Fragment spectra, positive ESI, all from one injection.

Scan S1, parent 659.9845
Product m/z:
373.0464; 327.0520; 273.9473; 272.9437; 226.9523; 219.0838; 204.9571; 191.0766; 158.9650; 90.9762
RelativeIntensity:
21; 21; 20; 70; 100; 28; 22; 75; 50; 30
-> Likely inorganic or metal-containing ion. (p = 0.80). RT 33 s.

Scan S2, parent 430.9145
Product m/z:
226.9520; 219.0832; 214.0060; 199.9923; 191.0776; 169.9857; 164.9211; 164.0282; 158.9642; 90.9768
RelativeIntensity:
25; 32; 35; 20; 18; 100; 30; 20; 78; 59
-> Reads as salt cluster ion (C6H6O12Na7+). This scan alone may not settle the call. (p = 0.83). RT 37 s.

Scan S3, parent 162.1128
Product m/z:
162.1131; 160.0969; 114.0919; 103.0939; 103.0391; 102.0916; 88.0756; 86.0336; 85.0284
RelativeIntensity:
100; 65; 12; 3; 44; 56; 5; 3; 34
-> Losses from the precursor: C3H9N to 103.0391, C2H4O2 to 102.0916. Ion formula C7H16NO3+; adduct and structure open. (p = 1.00). RT 38 s.

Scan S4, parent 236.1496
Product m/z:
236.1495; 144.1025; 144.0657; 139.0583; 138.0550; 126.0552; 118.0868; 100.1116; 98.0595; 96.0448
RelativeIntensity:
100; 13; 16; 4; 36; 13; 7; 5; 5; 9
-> Tentative composition C10H22NO5+. Another ion of the same compound would help confirm this. (p = 0.58). RT 40 s.

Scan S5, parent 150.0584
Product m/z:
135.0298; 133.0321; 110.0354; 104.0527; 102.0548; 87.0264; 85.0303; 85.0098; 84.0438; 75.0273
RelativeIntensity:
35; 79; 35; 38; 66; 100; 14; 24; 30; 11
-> Losses from the precursor: NH3 to 133.0321, CH2O2 to 104.0527, CH4S to 102.0548, C2H5NO2 to 75.0273. C5H12NO2S+; most likely C5H11NO2S as [M+H]+. No structure assigned. This scan alone may not settle the call. (p = 0.92). RT 52 s.
Candidates for C5H11NO2S [M+H]+, with the chance of each: 0.33 Methionine, CSCCC(N)C(=O)O | 0.05 4-amino-4-methylsulfanylbutanoic acid, CSC(N)CCC(=O)O | 0.62 none of these

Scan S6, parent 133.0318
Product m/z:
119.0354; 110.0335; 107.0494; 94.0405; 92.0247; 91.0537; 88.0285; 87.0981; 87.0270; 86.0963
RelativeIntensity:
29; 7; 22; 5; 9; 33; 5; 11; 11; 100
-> Losses from the precursor: CH2O2 to 87.0270. RT 53 s.

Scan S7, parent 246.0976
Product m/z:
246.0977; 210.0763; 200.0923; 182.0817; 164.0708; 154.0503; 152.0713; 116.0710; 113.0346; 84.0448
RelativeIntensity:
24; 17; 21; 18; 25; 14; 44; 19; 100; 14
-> Losses from the precursor: 2 H2O to 210.0763, CH2O2 to 200.0923, CH2O2 + H2O to 182.0817, C6H10O5 to 84.0448. Ion formula C10H16NO6+; adduct and structure open. Class: Carboxylic acids and derivatives. (p = 1.00). RT 53 s.

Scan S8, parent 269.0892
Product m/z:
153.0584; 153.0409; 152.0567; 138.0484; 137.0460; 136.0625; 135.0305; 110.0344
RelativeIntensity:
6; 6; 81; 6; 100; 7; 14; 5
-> Losses from the precursor: C5H8O4 to 137.0460. [M+H]+ of C10H12N4O5, probably Inosine, O=c1nc[nH]c2c1ncn2C1OC(CO)C(O)C1O. Class: Purine nucleosides. (p = 0.80). RT 64 s.
Candidates for C10H12N4O5 [M+H]+, with the chance of each: 0.80 Inosine, O=c1nc[nH]c2c1ncn2C1OC(CO)C(O)C1O | 0.04 Allopurinol riboside, OCC1OC(n2ncc3c(O)ncnc32)C(O)C1O | 0.16 none of these

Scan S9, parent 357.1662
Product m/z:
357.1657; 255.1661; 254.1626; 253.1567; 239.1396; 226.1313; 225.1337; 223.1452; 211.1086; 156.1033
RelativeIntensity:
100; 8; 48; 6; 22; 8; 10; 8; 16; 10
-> Losses from the precursor: C6H10O4 to 211.1086. Tentative formulas, best first: C16H25N2O7+, score 0.25. RT 69 s.

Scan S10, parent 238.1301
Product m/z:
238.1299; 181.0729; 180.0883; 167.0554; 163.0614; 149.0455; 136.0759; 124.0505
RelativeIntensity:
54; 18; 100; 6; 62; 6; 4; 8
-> By mass alone: 124.0505 C5H6N3O+. Tentative formulas, best first: C10H16N5O2+, score 0.90. RT 70 s.

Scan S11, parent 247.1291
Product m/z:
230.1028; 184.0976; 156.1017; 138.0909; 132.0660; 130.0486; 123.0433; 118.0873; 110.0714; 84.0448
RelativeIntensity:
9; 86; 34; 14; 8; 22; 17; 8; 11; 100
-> Tentatively gamma-glutamylvaline, CC(C)C(NC(=O)CCC(N)C(=O)O)C(=O)O (C10H18N2O5, [M+H]+). Class: Carboxylic acids and derivatives. (p = 0.54). RT 75 s.
Candidates for C10H18N2O5 [M+H]+, with the chance of each: 0.54 gamma-glutamylvaline, CC(C)C(NC(=O)CCC(N)C(=O)O)C(=O)O | 0.04 2-amino-5-[[(1S)-1-carboxybutyl]amino]-5-oxopentanoic acid, CCCC(NC(=O)CCC(N)C(=O)O)C(=O)O | 0.03 H-glu-val-oh, CC(C)C(NC(=O)C(N)CCC(=O)O)C(=O)O | 0.39 none of these

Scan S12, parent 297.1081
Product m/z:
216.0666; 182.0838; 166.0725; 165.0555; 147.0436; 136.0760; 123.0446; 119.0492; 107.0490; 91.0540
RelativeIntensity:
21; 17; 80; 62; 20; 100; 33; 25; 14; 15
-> Tentatively Aspartyltyrosine, NC(CC(=O)O)C(=O)NC(Cc1ccc(O)cc1)C(=O)O or a related isomer (C13H16N2O6, [M+H]+). (p = 0.51). RT 76 s.
Candidates for C13H16N2O6 [M+H]+, with the chance of each: 0.39 Aspartyltyrosine, NC(CC(=O)O)C(=O)NC(Cc1ccc(O)cc1)C(=O)O | 0.30 NC(CC(=O)NC(Cc1ccc(O)cc1)C(=O)O)C(=O)O | 0.31 none of these

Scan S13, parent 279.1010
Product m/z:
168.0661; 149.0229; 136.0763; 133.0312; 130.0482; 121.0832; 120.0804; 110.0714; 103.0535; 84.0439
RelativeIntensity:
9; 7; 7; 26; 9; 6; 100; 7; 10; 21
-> Tentatively gamma-Glutamylmethionine, CSCCC(NC(=O)CCC(N)C(=O)O)C(=O)O (C10H18N2O5S, [M+H]+). Class: Carboxylic acids and derivatives. (p = 0.54). RT 77 s.
Candidates for C10H18N2O5S [M+H]+, with the chance of each: 0.54 gamma-Glutamylmethionine, CSCCC(NC(=O)CCC(N)C(=O)O)C(=O)O | 0.46 none of these

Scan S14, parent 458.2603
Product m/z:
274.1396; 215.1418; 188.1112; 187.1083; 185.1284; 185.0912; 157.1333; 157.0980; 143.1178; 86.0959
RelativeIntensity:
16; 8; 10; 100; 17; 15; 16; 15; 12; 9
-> Tentatively CC(C)CC(NC(=O)C(C)NC(=O)C1CCCN1C(=O)C(N)CO)C(=O)NC(C)C(=O)O or a related isomer (C20H35N5O7, [M+H]+). Class: Polypeptides. (p = 0.52). RT 189 s.

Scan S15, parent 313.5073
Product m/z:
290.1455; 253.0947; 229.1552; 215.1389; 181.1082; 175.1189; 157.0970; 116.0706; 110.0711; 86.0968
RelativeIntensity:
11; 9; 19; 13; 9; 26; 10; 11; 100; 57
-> By mass alone: 110.0711 C5H8N3+, 86.0968 C5H12N+. Often a marker: 110.0711 (histidine immonium), 86.0968 (leucine or isoleucine immonium); isomers are possible. RT 194 s.

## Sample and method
Sample origin: Kyphosus
Acquired on: maXis
Material: gut digesta
Method: polar C18, ESI positive, DDA, maXis HD
Gut section: midgut 2
Extract: 50% MeOH/H2O
Project: Fishgut Samples from Kona June 2019
Accession: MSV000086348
